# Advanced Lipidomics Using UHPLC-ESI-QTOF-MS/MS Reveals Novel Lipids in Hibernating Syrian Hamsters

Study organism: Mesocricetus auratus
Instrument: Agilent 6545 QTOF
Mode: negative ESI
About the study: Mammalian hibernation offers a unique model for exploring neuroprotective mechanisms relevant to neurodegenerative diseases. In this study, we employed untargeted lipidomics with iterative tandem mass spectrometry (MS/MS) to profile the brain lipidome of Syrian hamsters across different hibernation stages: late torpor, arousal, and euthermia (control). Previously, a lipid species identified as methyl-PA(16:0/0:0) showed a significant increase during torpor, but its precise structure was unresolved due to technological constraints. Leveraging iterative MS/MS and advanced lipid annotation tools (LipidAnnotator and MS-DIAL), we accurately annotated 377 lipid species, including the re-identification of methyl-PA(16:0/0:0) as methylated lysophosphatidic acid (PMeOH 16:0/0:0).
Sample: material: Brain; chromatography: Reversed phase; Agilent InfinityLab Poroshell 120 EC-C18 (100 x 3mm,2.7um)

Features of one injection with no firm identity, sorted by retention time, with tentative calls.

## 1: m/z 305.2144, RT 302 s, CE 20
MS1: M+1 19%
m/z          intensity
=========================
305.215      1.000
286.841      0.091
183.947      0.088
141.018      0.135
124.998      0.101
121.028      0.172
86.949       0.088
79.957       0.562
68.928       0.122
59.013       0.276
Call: Tentative formulas, best first: C16H33O3S-, score 0.14.

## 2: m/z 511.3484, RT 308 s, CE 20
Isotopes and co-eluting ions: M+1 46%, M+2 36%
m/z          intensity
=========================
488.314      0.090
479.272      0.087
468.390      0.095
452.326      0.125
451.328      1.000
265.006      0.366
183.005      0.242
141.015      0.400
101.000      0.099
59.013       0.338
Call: Precursor loses C2H4O2 to 451.328.

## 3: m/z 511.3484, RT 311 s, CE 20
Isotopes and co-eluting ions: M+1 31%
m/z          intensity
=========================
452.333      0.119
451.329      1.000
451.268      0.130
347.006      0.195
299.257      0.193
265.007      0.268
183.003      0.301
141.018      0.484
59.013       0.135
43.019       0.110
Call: Precursor loses C2H4O2 to 451.329.

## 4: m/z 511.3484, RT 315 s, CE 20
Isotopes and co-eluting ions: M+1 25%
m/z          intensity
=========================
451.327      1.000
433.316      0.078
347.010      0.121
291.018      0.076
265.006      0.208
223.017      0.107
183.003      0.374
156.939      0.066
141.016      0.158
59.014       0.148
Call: Precursor loses C2H4O2 to 451.327.

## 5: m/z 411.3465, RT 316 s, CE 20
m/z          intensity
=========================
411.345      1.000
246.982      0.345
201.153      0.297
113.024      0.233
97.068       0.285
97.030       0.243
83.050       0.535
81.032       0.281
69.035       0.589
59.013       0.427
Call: Tentative formulas, best first: C25H47O4-, score 0.24.

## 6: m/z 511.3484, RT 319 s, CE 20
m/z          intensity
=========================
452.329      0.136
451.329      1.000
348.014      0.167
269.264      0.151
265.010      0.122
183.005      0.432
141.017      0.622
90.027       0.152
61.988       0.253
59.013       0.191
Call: Precursor loses C2H4O2 to 451.329.

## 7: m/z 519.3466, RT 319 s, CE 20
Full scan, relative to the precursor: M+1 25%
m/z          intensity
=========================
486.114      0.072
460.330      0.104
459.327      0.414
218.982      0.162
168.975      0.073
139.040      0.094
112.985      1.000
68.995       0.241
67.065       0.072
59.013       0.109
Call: Precursor loses C2H4O2 to 459.327.

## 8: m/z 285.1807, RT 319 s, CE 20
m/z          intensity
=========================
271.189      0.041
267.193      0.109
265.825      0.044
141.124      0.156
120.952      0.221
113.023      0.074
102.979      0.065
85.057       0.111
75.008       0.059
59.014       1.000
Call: Tentative formulas, best first: C14H25N2O4-, score 0.09. The spectrum may be mixed.

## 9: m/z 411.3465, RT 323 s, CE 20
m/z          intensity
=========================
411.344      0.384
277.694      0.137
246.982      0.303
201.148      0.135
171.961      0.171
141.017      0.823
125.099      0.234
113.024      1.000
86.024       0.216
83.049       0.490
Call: Not annotated.

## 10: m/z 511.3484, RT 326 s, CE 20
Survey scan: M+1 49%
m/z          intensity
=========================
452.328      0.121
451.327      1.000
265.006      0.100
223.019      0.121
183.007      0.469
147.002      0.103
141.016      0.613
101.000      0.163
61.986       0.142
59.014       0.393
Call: Precursor loses C2H4O2 to 451.327.

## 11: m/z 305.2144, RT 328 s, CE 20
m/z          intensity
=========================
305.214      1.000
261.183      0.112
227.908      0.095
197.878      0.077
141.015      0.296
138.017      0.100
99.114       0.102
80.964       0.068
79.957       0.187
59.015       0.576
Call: Unassigned.

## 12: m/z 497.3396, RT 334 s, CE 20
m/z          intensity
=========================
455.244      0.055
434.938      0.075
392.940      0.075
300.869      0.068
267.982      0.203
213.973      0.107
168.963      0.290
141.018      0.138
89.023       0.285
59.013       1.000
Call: Unknown.

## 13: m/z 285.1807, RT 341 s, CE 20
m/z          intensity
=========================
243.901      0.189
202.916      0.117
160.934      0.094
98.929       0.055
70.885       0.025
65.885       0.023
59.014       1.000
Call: Tentative formulas, best first: C14H25N2O4-, score 0.11.

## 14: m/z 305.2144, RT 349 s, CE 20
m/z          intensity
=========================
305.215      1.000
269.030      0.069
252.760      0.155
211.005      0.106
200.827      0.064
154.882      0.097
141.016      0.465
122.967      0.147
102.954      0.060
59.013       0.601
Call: Unknown.

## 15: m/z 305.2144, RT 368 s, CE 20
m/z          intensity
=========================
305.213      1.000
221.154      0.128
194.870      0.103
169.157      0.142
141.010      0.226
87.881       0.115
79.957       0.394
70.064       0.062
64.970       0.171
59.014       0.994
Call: Tentative formulas, best first: C16H33O3S-, score 0.30. The spectrum may be mixed.

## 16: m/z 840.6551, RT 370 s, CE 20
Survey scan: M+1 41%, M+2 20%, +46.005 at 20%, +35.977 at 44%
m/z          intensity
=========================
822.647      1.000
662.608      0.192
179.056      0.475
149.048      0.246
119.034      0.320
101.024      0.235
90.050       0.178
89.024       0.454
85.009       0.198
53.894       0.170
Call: Probably HexCer 42:2;O4, C48H91NO10, as [M-H]-. Confidence 0.74.
Peak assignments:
  m/z 89.024 C3H5O3-
  m/z 101.024 C4H5O3-
  m/z 119.034 C4H7O4-
  m/z 179.056 C6H11O6-
  m/z 662.608 C42H80NO4-
  m/z 822.647 C48H88NO9-

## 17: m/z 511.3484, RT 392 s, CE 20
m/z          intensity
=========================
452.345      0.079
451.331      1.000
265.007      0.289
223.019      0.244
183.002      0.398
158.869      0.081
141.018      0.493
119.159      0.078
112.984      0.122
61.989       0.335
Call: Precursor loses C2H4O2 to 451.331.

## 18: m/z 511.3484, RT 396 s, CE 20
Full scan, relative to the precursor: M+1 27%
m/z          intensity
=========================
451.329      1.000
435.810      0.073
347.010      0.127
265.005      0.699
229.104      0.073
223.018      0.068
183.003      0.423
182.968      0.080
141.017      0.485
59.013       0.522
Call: Precursor loses C2H4O2 to 451.329. Tentative formulas, best first: C24H52N2O7P-, score 0.08.

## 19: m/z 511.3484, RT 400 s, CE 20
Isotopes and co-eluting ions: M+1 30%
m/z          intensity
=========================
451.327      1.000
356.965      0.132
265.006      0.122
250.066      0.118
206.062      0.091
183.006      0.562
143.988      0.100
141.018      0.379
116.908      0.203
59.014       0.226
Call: Precursor loses C2H4O2 to 451.327.

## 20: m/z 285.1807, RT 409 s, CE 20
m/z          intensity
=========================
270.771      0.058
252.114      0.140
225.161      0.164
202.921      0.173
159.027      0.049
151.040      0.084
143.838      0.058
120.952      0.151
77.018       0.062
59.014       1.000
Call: Tentative formulas, best first: C14H25N2O4-, score 0.17. The spectrum may be mixed.

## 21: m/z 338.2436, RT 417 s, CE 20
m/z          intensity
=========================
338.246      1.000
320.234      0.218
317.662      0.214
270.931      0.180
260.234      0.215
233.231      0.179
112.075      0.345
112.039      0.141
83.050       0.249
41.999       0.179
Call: Precursor loses H2O to 320.234. Tentative formulas, best first: C18H32N3O3-, score 0.56. The first would be C18H33N3O3 as [M-H]-. Assuming C18H32N3O3-: peaks explained: 320.234 C18H30N3O2-, 112.075 C6H10NO-, 112.039 C5H6NO2-, 83.050 C5H7O-, 41.999 CNO-.

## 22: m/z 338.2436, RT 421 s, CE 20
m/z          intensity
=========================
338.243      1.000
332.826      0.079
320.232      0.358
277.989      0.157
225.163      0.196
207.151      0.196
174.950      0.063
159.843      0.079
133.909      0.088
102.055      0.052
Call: Precursor loses H2O to 320.232. Tentative formulas, best first: C18H32N3O3-, score 0.81. The first would be C18H33N3O3 as [M-H]-. Assuming C18H32N3O3-: assigned ions: 320.232 C18H30N3O2-, 207.151 C12H19N2O-, 102.055 C4H8NO2-.

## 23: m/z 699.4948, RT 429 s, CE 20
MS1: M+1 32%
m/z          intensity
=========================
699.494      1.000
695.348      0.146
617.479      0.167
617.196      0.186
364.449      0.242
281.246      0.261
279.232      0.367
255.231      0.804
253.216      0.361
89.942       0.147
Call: Tentative composition C39H72O8P-. Confidence 0.57.
Peak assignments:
  m/z 253.216 C16H29O2-
  m/z 255.231 C16H31O2-
  m/z 279.232 C18H31O2-
  m/z 281.246 C18H33O2-
  m/z 699.494 C39H72O8P- (precursor)

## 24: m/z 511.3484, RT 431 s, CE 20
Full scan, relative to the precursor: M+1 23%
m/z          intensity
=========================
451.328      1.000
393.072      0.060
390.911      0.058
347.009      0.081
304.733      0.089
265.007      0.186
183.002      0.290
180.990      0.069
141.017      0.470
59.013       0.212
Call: Precursor loses C2H4O2 to 451.328.

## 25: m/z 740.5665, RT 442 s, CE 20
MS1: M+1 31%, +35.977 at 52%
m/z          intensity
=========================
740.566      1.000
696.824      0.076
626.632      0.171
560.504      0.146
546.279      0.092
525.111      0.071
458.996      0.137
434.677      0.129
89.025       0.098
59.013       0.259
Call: Precursor loses C6H12O6 to 560.504.

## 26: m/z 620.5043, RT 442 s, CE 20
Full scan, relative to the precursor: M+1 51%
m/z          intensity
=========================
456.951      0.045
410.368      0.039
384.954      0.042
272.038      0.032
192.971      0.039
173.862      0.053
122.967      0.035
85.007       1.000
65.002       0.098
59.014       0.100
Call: Tentative formulas, best first: C34H71NO6P-, score 0.53. Assuming C34H71NO6P-: fragment formulas: 85.007 H6O3P-, 65.002 C4HO-, 59.014 C2H3O2-.

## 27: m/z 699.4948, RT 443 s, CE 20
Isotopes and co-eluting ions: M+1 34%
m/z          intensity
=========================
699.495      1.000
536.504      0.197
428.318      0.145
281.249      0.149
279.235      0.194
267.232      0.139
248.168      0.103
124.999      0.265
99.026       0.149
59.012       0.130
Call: Tentative composition C39H72O8P-.

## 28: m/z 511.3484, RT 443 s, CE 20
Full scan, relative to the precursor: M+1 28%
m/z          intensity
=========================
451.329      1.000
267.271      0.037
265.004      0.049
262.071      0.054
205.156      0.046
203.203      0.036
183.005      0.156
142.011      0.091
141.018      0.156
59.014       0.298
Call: Precursor loses C2H4O2 to 451.329. Tentative formulas, best first: C26H47N4O6-, score 0.09.

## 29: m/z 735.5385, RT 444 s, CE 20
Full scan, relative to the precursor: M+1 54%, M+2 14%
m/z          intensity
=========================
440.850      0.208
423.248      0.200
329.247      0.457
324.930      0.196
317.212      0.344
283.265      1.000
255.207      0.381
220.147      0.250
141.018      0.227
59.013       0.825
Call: Unassigned.

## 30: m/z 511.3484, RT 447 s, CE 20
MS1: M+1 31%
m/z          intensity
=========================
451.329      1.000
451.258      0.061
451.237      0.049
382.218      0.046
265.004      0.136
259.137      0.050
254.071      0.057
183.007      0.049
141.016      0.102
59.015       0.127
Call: Precursor loses C2H4O2 to 451.329.

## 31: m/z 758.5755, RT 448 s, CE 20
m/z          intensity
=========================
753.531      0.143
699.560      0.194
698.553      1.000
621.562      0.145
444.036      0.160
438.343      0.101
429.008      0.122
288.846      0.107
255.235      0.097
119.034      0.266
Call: Precursor loses C2H4O2 to 698.553. Tentative formulas, best first: C42H81NO8P-, score 0.47; C42H80NO10-, score 0.15. The spectrum may be mixed.

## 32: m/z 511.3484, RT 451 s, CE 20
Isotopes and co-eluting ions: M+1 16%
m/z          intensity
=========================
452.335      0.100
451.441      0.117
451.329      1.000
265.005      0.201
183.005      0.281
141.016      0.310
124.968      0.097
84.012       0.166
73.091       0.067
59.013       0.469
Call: Precursor loses C2H4O2 to 451.329.

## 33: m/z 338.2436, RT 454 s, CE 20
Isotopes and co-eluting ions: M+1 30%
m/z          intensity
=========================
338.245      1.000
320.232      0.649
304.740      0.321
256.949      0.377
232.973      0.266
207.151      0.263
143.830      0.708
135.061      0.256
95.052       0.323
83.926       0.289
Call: Precursor loses H2O to 320.232.

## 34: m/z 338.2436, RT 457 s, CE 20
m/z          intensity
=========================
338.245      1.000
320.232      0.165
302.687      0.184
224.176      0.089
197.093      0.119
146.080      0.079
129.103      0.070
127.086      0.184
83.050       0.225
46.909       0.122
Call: Precursor loses H2O to 320.232.
